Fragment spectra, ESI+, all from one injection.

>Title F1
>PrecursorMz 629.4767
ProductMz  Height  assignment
629.4750  999  C37H66NaO6+ precursor
317.2095  212  C18H30NaO3+
373.2343  129  C21H34NaO4+
318.2114  57
313.2750  33  C19H37O3+
374.2401  24
277.2171  12  C18H29O2+
375.2445  11
339.2902  9  C21H39O3+
317.1568  9
314.2794  8
585.5300  8
239.2432  7
END
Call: Tentative composition C37H66NaO6+. tR 653 s.

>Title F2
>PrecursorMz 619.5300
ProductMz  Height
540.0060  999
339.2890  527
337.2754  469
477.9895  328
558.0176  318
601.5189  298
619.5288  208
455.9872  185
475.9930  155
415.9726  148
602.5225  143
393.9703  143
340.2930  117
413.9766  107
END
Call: Tentative composition C39H71O5+. Some main peaks are unassigned, so the spectrum may be mixed. tR 675 s.

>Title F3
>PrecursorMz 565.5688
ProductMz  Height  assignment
282.2794  999  C18H36NO+
310.3106  948  C20H40NO+
299.3076  381
327.3374  321  C20H43N2O+
311.3142  273
283.2842  240
281.2951  203  C18H37N2+
565.5698  146  C36H73N2O2+ precursor
309.3265  129  C20H41N2+
300.3071  77
328.3423  73
563.3845  41
END
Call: [M+H]+ of C36H72N2O2; a weak lead is N-[2-(hexadecanoylamino)ethyl]octadecanamide, CCCCCCCCCCCCCCCCCC(=O)NCCNC(=O)CCCCCCCCCCCCCCC or something close to it. Class: Fatty Acyls. tR 784 s.
Ranked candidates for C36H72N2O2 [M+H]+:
N-[2-(hexadecanoylamino)ethyl]octadecanamide, CCCCCCCCCCCCCCCCCC(=O)NCCNC(=O)CCCCCCCCCCCCCCC, p=64%
other, p=36%

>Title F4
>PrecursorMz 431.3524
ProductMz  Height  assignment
167.0703  999  C9H11O3+
165.0911  697  C10H13O2+
151.0750  284  C9H11O2+
165.0563  256
177.0909  207  C11H13O2+
431.3544  193  C28H47O3+ precursor
179.1067  175  C11H15O2+
193.0860  169  C11H13O3+
189.0917  158  C12H13O2+
163.1134  147
207.1018  146  C12H15O3+
137.0585  137
429.3724  118
205.1225  113  C13H17O2+
END
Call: Tentative composition C28H47O3+. This scan alone may not settle the call. tR 643 s.
Ranked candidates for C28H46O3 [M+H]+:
CC1=C(C)C2=C(CCC(C)(CCCC(C)CCCC(C)CCCC(C)C)O2)C(=O)C1=O, p=7%
CC(=CCC1=C(O)C(C)=C(C)C(=O)C1=O)CCCC(C)CCCC(C)CCCC(C)C, p=4%
Cc1c(O)cc2c(c1C)OC(C)(CCCC(C)CCCC(C)CCCC(C)C)CC2=O, p=3%
other, p=86%

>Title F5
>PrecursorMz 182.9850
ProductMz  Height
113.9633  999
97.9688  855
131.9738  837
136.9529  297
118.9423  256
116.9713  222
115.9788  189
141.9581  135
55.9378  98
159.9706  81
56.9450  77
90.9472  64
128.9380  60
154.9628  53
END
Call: Reads as inorganic or metal-containing ion. tR 807 s.

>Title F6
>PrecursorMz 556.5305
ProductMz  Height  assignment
282.2796  999  C18H36NO+
538.5169  891
300.2904  805  C18H38NO2+
264.2696  700  C18H34N+
318.3019  410
265.2538  350
539.5219  332
256.2616  293
301.2947  238
283.2822  208
252.2680  195  C17H34N+
520.5076  172  C34H66NO2+ (loss of 2 H2O)
556.5291  140  C34H70NO4+ precursor
319.3015  101
END
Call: Probably Cer 34:0;O3, C34H69NO4, as [M+H]+. tR 660 s.

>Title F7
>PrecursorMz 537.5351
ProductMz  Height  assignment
282.2796  999  C18H36NO+
299.3056  246  C18H39N2O+
283.2826  228
281.2950  152  C18H37N2+
300.3101  47
537.5334  34  C34H69N2O2+ precursor
535.3250  30
END
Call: [M+H]+ of C34H68N2O2; a weak lead is N-[2-(hexadecanoylamino)ethyl]hexadecanamide, CCCCCCCCCCCCCCCC(=O)NCCNC(=O)CCCCCCCCCCCCCCC or something close to it. Class: Fatty Acyls. tR 719 s.
Ranked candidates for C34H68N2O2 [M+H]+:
N-[2-(hexadecanoylamino)ethyl]hexadecanamide, CCCCCCCCCCCCCCCC(=O)NCCNC(=O)CCCCCCCCCCCCCCC, p=68%
other, p=32%

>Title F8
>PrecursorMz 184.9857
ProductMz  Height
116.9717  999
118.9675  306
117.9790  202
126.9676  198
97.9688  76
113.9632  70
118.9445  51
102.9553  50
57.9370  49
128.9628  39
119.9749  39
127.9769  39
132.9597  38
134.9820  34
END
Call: Reads as inorganic or metal-containing ion. tR 794 s.

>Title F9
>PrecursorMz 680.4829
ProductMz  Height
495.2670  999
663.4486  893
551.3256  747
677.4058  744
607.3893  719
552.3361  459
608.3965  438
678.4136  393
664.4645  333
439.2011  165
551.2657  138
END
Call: Likely Tris(2,4-di-tert-butylphenyl)phosphate, CC(C)(C)c1ccc(OP(=O)(Oc2ccc(C(C)(C)C)cc2C(C)(C)C)Oc2ccc(C(C)(C)C)cc2C(C)(C)C)c(C(C)(C)C)c1 (C42H63O4P, [M+NH4]+). tR 713 s.

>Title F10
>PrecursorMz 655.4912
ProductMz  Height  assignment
655.4932  999  C39H68NaO6+ precursor
317.2083  206  C18H30NaO3+
373.2360  65  C21H34NaO4+
351.2571  47
318.2129  45
313.2708  43
653.4758  41
END
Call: Tentative composition C39H68NaO6+. tR 656 s.

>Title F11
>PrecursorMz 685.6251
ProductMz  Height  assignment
386.3418  999  C26H44NO+
384.3277  555  C26H42NO+
401.3532  280  C26H45N2O+
387.3473  247
403.3690  228  C26H47N2O+
667.6154  217  C44H79N2O2+ (loss of H2O)
385.3300  176
402.3565  114
105.0699  105  C8H9+
668.6115  97
569.3217  87
513.2556  75
355.2963  55  C20H39N2O3+
404.3718  43
END
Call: Tentative composition C44H81N2O3+. tR 667 s.
Ranked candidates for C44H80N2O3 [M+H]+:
CCCCCCCCCCCCCCCCCC(=O)NCc1cccc(CNC(=O)CCCCCCCCCCC(O)CCCCCC)c1, p=26%
other, p=74%

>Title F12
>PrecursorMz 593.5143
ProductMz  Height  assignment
313.2737  999  C19H37O3+
337.2742  743  C21H37O3+
575.5021  223  C37H67O4+ (loss of H2O)
314.2776  203
338.2774  151
263.2374  130  C18H31O+
576.5082  106
239.2372  78  C16H31O+
245.2253  64
95.0862  63  C7H11+
109.1013  51  C8H13+
123.1162  50  C9H15+
257.2491  45
264.2399  39
END
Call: Tentative composition C37H69O5+. tR 639 s.

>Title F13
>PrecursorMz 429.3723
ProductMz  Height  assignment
165.0909  999  C10H13O2+
164.0843  198
205.1225  126  C13H17O2+
177.0909  118  C11H13O2+
163.1129  107
191.1043  101
219.1349  90
166.0936  88
135.0801  73  C9H11O+
149.0891  64
109.1002  63
206.1253  59
137.0957  58  C9H13O+
165.0533  55
END
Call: The ion is C29H49O2+. Class: Prenol lipids. This scan alone may not settle the call. tR 670 s.
Ranked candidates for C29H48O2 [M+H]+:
C=C(C)CCCC(C)CCCC(C)CCCC1(C)CCc2c(C)c(O)c(C)c(C)c2O1, p=30%
C=C(C)C(CCC(C)CCCC(C)C)CCC1(C)CCc2c(C)c(O)c(C)c(C)c2O1, p=3%
other, p=67%

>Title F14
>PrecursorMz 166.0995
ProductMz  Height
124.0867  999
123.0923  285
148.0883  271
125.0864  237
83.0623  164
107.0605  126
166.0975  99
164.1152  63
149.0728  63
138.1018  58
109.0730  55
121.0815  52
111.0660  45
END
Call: Mass differences fit H2O to 148.0883. Small ions: 123.0923 C7H11N2+, 107.0605 C6H7N2+. tR 788 s.

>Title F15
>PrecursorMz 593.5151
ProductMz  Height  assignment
313.2743  999  C19H37O3+
337.2738  684  C21H37O3+
575.5051  256  C37H67O4+ (loss of H2O)
314.2778  245
338.2784  186
263.2365  123  C18H31O+
576.5073  82
239.2349  71
109.1007  69  C8H13+
95.0871  68
245.2279  66
123.1169  64  C9H15+
161.1320  44  C12H17+
147.1176  38
END
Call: Tentative composition C37H69O5+. tR 671 s.

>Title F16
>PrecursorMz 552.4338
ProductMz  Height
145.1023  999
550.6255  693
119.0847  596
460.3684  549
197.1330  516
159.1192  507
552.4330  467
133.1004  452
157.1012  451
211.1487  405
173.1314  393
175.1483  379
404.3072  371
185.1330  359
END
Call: Small ions: 157.1012 C12H13+. tR 670 s.

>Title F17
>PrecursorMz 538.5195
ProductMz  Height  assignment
282.2791  999  C18H36NO+
520.5095  779  C34H66NO2+ (loss of H2O)
256.2619  353
521.5151  294
536.6199  197
535.3218  190
264.2648  176
283.2806  166
300.2888  136  C18H38NO2+
536.3243  94
281.2914  78
299.3006  77
381.7997  65
247.2408  60
END
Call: A weak lead: Cer 34:1;O2, C34H67NO3, [M+H]+. tR 675 s.

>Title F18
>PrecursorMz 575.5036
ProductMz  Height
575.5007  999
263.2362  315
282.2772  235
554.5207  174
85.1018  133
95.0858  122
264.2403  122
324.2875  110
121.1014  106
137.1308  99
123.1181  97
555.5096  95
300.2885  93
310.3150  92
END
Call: The ion is C37H67O4+. This scan alone may not settle the call. tR 639 s.

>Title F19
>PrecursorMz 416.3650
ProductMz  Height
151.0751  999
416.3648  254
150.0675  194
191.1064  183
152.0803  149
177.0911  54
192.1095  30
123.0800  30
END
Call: Formula candidates: C24H51NO2P+ 0.09. tR 653 s.

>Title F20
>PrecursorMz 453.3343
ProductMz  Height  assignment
187.0361  999  C9H8NaO3+
453.3338  149  C28H46NaO3+ precursor
188.0390  136
205.0477  63
END
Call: Tentative composition C28H46NaO3+. tR 642 s.
Ranked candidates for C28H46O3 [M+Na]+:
Cc1c(O)cc2c(c1C=O)OC(C)(CCCC(C)CCCC(C)CCCC(C)C)CC2, p=11%
Cc1cc(O)c(C=O)c2c1OC(C)(CCCC(C)CCCC(C)CCCC(C)C)CC2, p=10%
CC(=O)c1c(O)ccc2c1OC(C)(CCCC(C)CCCC(C)CCCC(C)C)CC2, p=6%
CC(=O)c1cc2c(cc1O)OC(C)(CCCC(C)CCCC(C)CCCC(C)C)CC2, p=4%
other, p=69%

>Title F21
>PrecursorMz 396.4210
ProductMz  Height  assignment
396.4207  999  C26H54NO+ precursor
144.1383  210  C8H18NO+
145.1450  36
END
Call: The ion is C26H54NO+. tR 655 s.
Ranked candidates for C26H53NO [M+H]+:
N-octadecyloctanamide, CCCCCCCCCCCCCCCCCCNC(=O)CCCCCCC, p=13%
CCCCCCCCCCCCCCCCCCNC(=O)C(CCC)CCC (in silico), p=4%
other, p=83%

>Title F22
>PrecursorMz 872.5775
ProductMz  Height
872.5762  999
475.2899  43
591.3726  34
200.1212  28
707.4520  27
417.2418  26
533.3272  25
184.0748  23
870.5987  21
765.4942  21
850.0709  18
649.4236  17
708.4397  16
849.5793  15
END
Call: Tentative composition C50H83NO9P+. This scan alone may not settle the call. tR 658 s.

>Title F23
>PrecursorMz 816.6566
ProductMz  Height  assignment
636.5947  999  C40H78NO4+
654.6047  510  C40H80NO5+
637.5967  435
280.2638  397  C18H34NO+
262.2520  289
655.6093  217
298.2751  194  C18H36NO2+
618.5814  192  C40H76NO3+
815.0386  146
814.5331  132
281.2664  118
263.2386  109
356.3537  87  C22H46NO2+
619.5814  86  C44H75O+
END
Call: A weak lead: HexCer 40:1;O4, C46H89NO10, [M+H]+. tR 683 s.

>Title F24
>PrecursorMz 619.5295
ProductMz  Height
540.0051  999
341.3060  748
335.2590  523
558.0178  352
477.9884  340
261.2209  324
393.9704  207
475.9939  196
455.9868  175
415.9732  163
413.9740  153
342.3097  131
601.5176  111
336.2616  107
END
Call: The ion is C39H71O5+. Some main peaks are unassigned, so the spectrum may be mixed. tR 647 s.

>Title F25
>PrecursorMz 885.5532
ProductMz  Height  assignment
607.2552  999  C35H35N4O6+
885.5519  686  C55H73N4O6+ precursor
547.2350  655  C33H31N4O4+
608.2582  375
606.2481  287  C35H34N4O6+•
548.2375  261
609.2619  89
579.2582  61
549.2436  44
857.5600  42  C54H73N4O5+ (loss of CO)
605.2457  35
858.5596  33
END
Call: Likely formula C55H72N4O6 ([M+H]+, ion C55H73N4O6+). Class: Tetrapyrroles and derivatives. tR 780 s.
Ranked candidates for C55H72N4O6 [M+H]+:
C=CC1=C(C)C2=NC1=CC1=NC(=C(CC)C1=CO)C=c1[nH]c3c(c1C)C(=O)C(C(=O)OC)C=3C1=NC(=C2)C(C)C1CCC(=O)OCC=C(C)CCCC(C)CCCC(C)CCCC(C)C, p=30%
C=CC1=C(C)C2=NC1=CC1=NC(=CC3=NC4=C(C5=NC(=C2)C(C)C5CCC(=O)OCC=C(C)CCCC(C)CCCC(C)CCCC(C)C)C(O)(C(=O)OC)C(=O)C4=C3C)C(CC)=C1C, p=7%
C=CC1=C2C=C3N=C(C=c4[nH]c5c(c4C)C(=O)C(C(=O)OC)C=5C4=NC(=CC(=N2)C1=CO)C(C)C4CCC(=O)OCC=C(C)CCCC(C)CCCC(C)CCCC(C)C)C(CC)=C3C, p=4%
other, p=59%

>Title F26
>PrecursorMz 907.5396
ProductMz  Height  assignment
553.2225  999
629.2381  520
907.5344  422  C55H72N4NaO6+ precursor
554.2244  301
630.2390  257
597.2109  97  C34H30N4NaO5+
555.2260  63
631.2461  48
END
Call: Tentative composition C55H72N4NaO6+. tR 779 s.
Ranked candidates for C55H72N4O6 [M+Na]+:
Pheophytin-b, C=Cc1c(C)c2cc3nc(c4c5[nH]c(cc6nc(cc1[nH]2)C(C=O)=C6CC)c(C)c5C(=O)C4C(=O)OC)C(CCC(=O)OCC=C(C)CCCC(C)CCCC(C)CCCC(C)C)C3C, p=13%
other, p=87%

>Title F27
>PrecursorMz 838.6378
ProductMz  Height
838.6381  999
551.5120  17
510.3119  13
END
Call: Tentative composition C46H89NNaO10+. This scan alone may not settle the call. tR 687 s.

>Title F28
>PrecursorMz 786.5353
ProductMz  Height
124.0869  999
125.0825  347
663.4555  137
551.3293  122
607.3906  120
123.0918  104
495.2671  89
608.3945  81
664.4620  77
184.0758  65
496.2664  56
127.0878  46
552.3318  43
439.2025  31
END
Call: Small ions: 125.0825 C5H9N4+, 124.0869 C6H10N3+, 123.0918 C7H11N2+. tR 713 s.

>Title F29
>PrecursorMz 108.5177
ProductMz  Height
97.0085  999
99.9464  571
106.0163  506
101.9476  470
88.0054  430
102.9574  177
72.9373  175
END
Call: Reads as inorganic or metal-containing ion. This scan alone may not settle the call. tR 794 s.

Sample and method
Source given for the study: food metagenome
Mass spectrometer: maXis
Food category: food_source_plant
Setting: solid material, frozen
Extract: ethanol-water (19:1)
Material: Peas_green_cooked_NS_as_to_form_NS_as_to_fat_added_in_cooking
Method: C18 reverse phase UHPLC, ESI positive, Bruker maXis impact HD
Study: GFOP - Food - Beverage - Data set 1
Tags: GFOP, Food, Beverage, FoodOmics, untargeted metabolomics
